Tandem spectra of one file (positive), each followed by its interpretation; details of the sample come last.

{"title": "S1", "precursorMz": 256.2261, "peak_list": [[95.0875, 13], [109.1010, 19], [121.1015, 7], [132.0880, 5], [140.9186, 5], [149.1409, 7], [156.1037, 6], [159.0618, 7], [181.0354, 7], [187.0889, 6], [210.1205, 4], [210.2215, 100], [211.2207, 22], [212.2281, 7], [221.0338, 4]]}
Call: Neutral losses: CH2O2 to 210.2215. Fragments with one fitting formula: 109.1010 C8H13+. Formula candidates: C15H30NO2+, score 0.43. Retention 4.9 min.

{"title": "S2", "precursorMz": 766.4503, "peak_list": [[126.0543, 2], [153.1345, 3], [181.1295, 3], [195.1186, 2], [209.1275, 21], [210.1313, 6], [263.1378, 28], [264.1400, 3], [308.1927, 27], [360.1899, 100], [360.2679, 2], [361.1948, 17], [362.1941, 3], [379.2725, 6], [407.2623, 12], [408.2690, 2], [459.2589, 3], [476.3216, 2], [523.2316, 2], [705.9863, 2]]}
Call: Ion C40H60N7O8+, likely [M+H]+ of C40H59N7O8; structure open. Retention 3.9 min.
Annotated peaks: 308.1927 C11H26N5O5+; 263.1378 C14H19N2O3+; 209.1275 C11H17N2O2+

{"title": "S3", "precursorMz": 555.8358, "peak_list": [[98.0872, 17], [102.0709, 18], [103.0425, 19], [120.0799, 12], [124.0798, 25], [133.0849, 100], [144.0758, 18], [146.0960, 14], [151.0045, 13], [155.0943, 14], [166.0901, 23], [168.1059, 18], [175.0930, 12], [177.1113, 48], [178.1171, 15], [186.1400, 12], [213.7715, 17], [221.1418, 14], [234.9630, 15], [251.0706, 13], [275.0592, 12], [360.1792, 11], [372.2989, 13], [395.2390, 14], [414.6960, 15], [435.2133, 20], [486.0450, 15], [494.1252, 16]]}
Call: Fragments with one fitting formula: 146.0960 C10H12N+. Retention 4.3 min.

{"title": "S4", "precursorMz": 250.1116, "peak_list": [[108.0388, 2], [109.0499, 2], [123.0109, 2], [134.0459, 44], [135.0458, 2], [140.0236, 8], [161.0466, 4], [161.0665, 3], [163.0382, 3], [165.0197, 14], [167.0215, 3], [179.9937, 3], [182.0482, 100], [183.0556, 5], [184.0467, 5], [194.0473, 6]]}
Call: Neutral losses: C5H8 to 182.0482. Retention 4.2 min.

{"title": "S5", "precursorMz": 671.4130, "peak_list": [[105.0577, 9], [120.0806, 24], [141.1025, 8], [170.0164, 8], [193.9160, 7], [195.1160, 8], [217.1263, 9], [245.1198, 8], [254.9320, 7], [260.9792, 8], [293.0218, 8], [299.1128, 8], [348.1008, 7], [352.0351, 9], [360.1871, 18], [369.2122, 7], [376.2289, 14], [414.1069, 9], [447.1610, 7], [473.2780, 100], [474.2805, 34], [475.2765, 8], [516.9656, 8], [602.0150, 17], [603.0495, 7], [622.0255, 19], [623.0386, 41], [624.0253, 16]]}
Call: Best ion formula, uncertain: C35H55N6O7+. The call may need more than this one scan. Retention 3.8 min.
Annotated peaks: 475.2765 C26H39N2O6+ loss of C9H16N4O; 473.2780 C25H37N4O5+ loss of C10H18N2O2; 447.1610 C19H23N6O7+; 369.2122 C17H29N4O5+; 360.1871 C14H26N5O6+; 348.1008 C24H14NO2+; 195.1160 C15H15+; 141.1025 C7H13N2O+; 120.0806 C8H10N+

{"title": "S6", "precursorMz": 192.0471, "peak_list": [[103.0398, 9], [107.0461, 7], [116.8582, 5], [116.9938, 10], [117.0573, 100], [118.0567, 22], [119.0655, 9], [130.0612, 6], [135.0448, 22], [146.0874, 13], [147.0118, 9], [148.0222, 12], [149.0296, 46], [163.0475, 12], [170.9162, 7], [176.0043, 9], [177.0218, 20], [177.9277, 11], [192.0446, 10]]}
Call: Formula candidates: C10H10NOS+, score 0.36. Retention 3.9 min.

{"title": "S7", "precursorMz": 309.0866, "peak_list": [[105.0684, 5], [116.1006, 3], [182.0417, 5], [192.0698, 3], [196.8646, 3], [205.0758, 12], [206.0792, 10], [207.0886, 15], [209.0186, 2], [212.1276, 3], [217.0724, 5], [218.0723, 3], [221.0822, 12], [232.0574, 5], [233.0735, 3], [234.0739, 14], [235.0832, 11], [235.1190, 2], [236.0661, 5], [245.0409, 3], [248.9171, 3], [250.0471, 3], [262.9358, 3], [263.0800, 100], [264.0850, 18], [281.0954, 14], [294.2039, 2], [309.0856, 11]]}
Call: Likely Flazin, O=C(O)c1cc2c([nH]c3ccccc32)c(-c2ccc(CO)o2)n1 (C17H12N2O4, [M+H]+). Retention 3.9 min.
Chance of each structure for C17H12N2O4 [M+H]+: Flazin, O=C(O)c1cc2c([nH]c3ccccc32)c(-c2ccc(CO)o2)n1: 79%; not listed: 21%
Annotated peaks: 309.0856 C17H13N2O4+ precursor; 263.0800 C16H11N2O2+ loss of CH2O2; 205.0758 C14H9N2+ loss of C3H4O4

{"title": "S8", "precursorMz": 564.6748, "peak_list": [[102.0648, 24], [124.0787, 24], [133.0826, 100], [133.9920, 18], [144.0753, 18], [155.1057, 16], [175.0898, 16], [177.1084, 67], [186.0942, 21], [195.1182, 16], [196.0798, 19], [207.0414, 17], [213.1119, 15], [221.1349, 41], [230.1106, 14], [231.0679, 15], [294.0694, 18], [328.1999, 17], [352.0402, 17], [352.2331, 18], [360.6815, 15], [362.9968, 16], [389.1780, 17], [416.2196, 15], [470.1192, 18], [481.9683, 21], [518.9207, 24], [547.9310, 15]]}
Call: Fragments with one fitting formula: 144.0753 C5H10N3O2+, 102.0648 C3H8N3O+. Retention 4.1 min.

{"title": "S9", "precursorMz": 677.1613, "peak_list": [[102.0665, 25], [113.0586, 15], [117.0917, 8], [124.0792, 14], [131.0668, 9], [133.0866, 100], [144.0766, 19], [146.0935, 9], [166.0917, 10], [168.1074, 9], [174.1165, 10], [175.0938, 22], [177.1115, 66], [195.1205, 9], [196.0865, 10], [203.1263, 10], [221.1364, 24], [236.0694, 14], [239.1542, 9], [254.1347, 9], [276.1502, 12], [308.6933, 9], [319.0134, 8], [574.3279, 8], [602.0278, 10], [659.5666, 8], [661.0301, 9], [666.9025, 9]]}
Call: Fragments with one fitting formula: 117.0917 C6H13O2+. Retention 4.4 min.

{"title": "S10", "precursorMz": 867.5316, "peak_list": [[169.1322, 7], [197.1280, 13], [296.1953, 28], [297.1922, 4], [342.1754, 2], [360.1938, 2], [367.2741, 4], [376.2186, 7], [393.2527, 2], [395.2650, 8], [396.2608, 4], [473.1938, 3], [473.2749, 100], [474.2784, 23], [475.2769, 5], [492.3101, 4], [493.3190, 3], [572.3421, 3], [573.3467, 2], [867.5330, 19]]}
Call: Ion C45H71N8O9+, likely [M+H]+ of C45H70N8O9; structure open. Retention 4.1 min.
Annotated peaks: 867.5330 C45H71N8O9+ precursor; 376.2186 C15H30N5O6+; 296.1953 C15H26N3O3+; 197.1280 C10H17N2O2+; 169.1322 C9H17N2O+

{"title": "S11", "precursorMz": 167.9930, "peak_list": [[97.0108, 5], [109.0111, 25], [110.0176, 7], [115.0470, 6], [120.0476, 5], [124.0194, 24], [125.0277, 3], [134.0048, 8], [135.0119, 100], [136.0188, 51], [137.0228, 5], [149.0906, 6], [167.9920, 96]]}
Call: Composition C7H6NS2+; not identified further. This scan alone may not settle the call. Some main peaks are unassigned, so the spectrum may be mixed. Retention 3.8 min.

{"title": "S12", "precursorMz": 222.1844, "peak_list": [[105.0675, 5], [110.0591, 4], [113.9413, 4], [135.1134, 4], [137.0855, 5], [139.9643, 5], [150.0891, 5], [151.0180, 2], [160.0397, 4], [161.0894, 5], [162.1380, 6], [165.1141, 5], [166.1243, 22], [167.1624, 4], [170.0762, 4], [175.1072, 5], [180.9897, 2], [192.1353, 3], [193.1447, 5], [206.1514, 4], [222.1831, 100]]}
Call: Ion C14H24NO+, likely [M+H]+ of C14H23NO; structure open. Retention 3.9 min.

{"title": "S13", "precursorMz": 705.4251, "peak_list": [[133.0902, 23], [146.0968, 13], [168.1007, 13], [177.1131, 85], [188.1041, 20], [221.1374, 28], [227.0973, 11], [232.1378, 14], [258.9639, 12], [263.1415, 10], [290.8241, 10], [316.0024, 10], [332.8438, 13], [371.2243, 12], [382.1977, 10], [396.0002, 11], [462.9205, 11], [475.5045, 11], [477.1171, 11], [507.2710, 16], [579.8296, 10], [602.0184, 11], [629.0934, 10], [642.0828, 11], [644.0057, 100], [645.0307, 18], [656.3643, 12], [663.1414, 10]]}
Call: Best ion formula, uncertain: C32H65O16+. Some main peaks are unassigned, so the spectrum may be mixed. Retention 4.7 min.

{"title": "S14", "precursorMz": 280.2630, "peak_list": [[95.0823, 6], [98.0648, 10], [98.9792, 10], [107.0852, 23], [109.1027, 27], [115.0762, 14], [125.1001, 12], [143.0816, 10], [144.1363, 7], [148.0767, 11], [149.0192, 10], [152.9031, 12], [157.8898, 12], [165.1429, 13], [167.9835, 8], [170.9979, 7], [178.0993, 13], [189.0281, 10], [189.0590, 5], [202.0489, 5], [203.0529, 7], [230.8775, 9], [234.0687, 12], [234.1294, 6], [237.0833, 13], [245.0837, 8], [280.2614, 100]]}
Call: Best ion formula, uncertain: C18H34NO+. Retention 4.1 min.

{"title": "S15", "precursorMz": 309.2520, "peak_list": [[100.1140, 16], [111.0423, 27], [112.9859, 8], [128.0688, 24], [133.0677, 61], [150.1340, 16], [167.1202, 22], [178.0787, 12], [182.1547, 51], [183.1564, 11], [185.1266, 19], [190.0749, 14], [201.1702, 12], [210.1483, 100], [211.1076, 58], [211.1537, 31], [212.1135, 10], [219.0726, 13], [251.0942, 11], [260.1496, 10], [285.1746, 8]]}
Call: Ion C18H33N2O2+, likely [M+H]+ of C18H32N2O2; structure open. Some main peaks are unassigned, so the spectrum may be mixed. Retention 4.6 min.

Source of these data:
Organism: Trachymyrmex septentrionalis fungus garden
MS platform: maXis
Material: fungus garden
Extract: DCM:MeOH 2:1
Method: C18 UHPLC, maXis Q-TOF ESI
Data set: 20180213 NSF FGA metadata MassIVE
